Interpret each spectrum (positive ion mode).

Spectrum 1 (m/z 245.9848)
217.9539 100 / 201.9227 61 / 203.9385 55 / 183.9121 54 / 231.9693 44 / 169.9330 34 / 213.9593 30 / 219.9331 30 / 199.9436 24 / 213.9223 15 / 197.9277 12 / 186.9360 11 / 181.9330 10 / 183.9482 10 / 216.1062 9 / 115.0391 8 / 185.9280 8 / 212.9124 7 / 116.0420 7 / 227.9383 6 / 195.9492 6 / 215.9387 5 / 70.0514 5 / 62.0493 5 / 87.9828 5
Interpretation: Likely inorganic or metal-containing ion. Elutes at 2.0 min.

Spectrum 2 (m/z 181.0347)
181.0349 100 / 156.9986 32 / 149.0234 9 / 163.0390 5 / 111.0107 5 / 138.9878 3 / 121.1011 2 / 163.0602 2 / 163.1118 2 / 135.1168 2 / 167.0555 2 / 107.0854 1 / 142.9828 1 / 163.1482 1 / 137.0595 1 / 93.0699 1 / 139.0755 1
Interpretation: Formula: undetermined. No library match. Elutes at 2.2 min.

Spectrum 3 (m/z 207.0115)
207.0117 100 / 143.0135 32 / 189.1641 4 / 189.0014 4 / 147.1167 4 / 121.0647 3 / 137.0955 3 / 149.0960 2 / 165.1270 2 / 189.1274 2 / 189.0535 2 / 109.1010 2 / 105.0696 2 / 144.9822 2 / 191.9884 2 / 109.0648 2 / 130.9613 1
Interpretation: Neutral losses: H2O to 189.0014. Formula candidates: C10H7O3S+, score 0.26. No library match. Elutes at 2.2 min.

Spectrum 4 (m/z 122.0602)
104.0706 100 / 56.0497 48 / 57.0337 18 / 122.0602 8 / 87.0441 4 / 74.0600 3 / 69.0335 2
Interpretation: C7H8NO+; most likely C7H7NO as [M+H]+. No structure assigned. Elutes at 4.4 min.

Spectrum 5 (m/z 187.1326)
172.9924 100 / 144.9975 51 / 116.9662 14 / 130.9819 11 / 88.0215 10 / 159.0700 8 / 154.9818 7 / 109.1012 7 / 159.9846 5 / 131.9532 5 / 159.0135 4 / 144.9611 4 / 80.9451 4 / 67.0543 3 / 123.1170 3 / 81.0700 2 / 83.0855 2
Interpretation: Composition C10H19O3+; not identified further. Another ion of the same compound would help confirm this. Some main peaks are unassigned, so the spectrum may be mixed. Elutes at 5.2 min.

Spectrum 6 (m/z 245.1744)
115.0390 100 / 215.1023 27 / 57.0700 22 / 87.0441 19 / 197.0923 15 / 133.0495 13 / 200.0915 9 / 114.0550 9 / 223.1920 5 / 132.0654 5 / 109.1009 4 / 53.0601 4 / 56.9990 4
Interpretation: Best ion formula, uncertain: C13H25O4+. Elutes at 5.9 min.

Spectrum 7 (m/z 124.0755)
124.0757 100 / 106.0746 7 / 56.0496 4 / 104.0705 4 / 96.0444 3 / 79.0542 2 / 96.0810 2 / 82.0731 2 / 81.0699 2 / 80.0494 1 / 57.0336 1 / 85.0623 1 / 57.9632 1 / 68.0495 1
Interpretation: Neutral losses: CO to 96.0810, C2H4 to 96.0444, HNCO to 81.0699, CH3NO to 79.0542. Composition C7H10NO+; not identified further. Elutes at 6.8 min.

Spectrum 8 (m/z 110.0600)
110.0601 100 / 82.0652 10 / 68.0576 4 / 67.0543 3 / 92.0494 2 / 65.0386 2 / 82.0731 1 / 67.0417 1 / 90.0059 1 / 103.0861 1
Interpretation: Neutral losses: H2O to 92.0494, CO to 82.0652, HNCO to 67.0543, CH3NO to 65.0386. C6H8NO+; most likely C6H7NO as [M+H]+. No structure assigned. Elutes at 8.0 min.

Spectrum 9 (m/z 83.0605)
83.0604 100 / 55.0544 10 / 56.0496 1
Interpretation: Neutral losses: HCN to 56.0496. C4H7N2+; most likely C4H6N2 as [M+H]+. No structure assigned. Elutes at 8.2 min.

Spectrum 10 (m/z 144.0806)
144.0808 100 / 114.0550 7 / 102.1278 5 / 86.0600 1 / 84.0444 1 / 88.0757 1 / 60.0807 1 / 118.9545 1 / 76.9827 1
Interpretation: Best ion formula, uncertain: C10H10N+. Another ion of the same compound would help confirm this. Elutes at 9.7 min.

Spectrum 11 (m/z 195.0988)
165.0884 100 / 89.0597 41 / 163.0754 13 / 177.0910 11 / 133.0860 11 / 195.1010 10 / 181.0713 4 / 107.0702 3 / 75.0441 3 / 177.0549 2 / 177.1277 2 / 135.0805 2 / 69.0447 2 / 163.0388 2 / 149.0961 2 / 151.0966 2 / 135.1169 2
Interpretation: Neutral losses: CH2O to 165.0884. Best ion formula, uncertain: C9H16NaO3+. Elutes at 10.4 min.

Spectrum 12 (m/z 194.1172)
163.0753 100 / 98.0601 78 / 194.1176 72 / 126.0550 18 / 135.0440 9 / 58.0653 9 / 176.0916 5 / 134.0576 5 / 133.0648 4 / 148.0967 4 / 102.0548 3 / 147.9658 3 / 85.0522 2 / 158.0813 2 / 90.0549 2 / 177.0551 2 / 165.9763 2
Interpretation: Neutral losses: CH5N to 163.0753, C5H8 to 126.0550. [M+H]+ of C11H15NO2, probably 3,4-Methylenedioxy-N-methylamphetamine (MDMA), CNC(C)Cc1ccc2c(c1)OCO2. Elutes at 10.9 min.
Ranked candidates for C11H15NO2 [M+H]+: 3,4-Methylenedioxy-N-methylamphetamine (MDMA), CNC(C)Cc1ccc2c(c1)OCO2: 79%; 1-(1,3-benzodioxol-4-yl)-N-methylpropan-2-amine, CNC(C)Cc1cccc2c1OCO2: 4%; none of these: 17%

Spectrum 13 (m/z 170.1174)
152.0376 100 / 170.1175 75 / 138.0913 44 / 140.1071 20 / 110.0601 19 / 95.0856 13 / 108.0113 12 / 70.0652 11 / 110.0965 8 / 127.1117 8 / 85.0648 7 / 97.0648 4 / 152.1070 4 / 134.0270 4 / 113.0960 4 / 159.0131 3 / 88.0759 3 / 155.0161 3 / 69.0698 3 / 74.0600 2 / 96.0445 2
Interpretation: Neutral losses: CH2O to 140.1071, CH4O to 138.0913, C2H5NO2 to 95.0856. C9H16NO2+; most likely C9H15NO2 as [M+H]+. No structure assigned. Elutes at 12.3 min.

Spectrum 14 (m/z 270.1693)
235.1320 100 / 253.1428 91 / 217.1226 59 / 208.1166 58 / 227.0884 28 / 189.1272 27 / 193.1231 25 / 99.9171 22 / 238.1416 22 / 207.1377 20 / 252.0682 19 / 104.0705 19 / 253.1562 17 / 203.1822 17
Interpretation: Neutral losses: NH3 to 253.1428, H2O + NH3 to 235.1320. Best ion formula, uncertain: C14H24NO4+. Elutes at 12.9 min.

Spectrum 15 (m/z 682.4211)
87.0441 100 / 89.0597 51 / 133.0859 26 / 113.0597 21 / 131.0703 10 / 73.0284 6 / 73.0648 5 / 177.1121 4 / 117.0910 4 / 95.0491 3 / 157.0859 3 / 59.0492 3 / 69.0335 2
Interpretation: C29H64NO16+; most likely C29H60O16 as [M+NH4]+. No structure assigned. Elutes at 13.4 min.

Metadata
Acquired on: Q Exactive HF
Study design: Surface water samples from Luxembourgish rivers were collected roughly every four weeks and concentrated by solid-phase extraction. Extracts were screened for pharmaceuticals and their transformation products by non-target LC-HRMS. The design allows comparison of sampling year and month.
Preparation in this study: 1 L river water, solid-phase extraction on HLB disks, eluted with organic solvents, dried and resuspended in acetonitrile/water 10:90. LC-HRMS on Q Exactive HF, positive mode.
Method: LC-HRMS Q Exactive HF, positive mode
Extract: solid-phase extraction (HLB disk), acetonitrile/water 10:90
Material: river surface water
Setting: river, Luxembourg monitoring
Title: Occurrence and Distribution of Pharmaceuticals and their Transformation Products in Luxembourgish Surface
